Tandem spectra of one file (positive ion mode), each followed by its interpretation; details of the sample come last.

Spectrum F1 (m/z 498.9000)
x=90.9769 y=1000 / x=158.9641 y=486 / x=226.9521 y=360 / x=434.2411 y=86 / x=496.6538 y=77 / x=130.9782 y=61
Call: Probably not a sample metabolite as such: salt cluster ion, C7H3O10F6Na6+. (p = 0.96). Observed at 149 s.

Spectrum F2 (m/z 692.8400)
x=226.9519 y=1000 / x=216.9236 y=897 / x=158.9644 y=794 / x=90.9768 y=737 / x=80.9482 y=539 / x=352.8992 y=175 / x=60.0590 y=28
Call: Likely inorganic or metal-containing ion. (p = 0.80). Observed at 831 s.

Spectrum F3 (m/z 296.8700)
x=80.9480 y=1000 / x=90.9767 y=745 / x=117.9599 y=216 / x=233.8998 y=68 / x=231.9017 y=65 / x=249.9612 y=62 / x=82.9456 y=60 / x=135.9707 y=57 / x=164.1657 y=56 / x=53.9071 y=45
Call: Likely inorganic or metal-containing ion. (p = 0.80). Observed at 841 s.

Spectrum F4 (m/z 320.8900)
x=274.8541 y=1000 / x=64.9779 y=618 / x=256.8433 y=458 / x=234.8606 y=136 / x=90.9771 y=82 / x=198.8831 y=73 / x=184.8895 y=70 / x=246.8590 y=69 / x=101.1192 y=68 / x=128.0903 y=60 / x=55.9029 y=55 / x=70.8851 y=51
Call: Likely inorganic or metal-containing ion. (p = 0.80). Observed at 845 s.

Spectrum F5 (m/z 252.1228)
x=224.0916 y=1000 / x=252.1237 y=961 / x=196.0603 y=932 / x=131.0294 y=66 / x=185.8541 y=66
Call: Tentatively CCOC(=O)c1cc(C(=O)OCC)c(C)nc1C (C13H17NO4, [M+H]+). (p = 0.51). Observed at 624 s.
Peak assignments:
- m/z 196.0603 C9H10NO4+ (loss of C4H8)
- m/z 224.0916 C11H14NO4+ (loss of C2H4)
- m/z 252.1237 C13H18NO4+ precursor
Structure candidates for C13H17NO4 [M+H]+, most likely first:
- CCOC(=O)c1cc(C(=O)OCC)c(C)nc1C: 0.51
- not listed: 0.49

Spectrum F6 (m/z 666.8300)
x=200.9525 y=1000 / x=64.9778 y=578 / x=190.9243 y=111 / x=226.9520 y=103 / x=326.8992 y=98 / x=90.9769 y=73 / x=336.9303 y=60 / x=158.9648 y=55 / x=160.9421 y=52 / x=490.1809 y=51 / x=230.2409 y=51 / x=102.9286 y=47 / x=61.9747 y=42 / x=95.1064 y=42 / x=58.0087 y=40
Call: Likely inorganic or metal-containing ion. (p = 0.80). Observed at 352 s.

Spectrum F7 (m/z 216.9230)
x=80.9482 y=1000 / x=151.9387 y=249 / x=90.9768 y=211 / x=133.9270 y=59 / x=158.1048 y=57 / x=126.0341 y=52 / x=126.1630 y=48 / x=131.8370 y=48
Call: Probably not a sample metabolite as such: salt cluster ion, C2H2O4ClNa4+. (p = 0.97). Observed at 130 s.

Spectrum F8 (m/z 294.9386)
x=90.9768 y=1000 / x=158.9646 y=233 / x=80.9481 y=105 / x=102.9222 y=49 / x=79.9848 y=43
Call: Likely inorganic or metal-containing ion. (p = 0.80). Observed at 132 s.

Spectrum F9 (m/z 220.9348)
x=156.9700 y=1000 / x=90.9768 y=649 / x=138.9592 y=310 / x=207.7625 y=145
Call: Likely inorganic or metal-containing ion. (p = 0.65). Observed at 607 s.

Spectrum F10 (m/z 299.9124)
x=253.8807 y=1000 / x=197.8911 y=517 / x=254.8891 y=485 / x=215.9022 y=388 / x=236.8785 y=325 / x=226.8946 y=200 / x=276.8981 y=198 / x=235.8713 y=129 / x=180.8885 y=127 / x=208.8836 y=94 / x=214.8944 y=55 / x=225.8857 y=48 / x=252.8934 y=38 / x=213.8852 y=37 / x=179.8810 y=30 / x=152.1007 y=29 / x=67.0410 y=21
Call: Likely inorganic or metal-containing ion. (p = 0.80). Observed at 851 s.

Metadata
Instrument: Q Exactive
This injection: run type: blank
Project: ONR Primary - Rat - fecal
Tags: ONR, Stool, metabolomics, sleep, GNPS
